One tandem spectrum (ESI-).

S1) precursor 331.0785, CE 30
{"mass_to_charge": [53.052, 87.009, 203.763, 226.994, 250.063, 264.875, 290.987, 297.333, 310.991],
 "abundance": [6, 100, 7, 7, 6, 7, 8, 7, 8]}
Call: Ranked ion formulas (unconfirmed): C10H20O10P- 0.26; C12H15N2O9- 0.16. Retention 3.3 min.

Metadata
Acquired on: Thermo Q Exactive HF hybrid Orbitrap
Run type: pooled QC
Sample: chromatography: HILIC; XBridge BEH Amide (100 x 2.1mm,2.5um); material: HEK cells
Title: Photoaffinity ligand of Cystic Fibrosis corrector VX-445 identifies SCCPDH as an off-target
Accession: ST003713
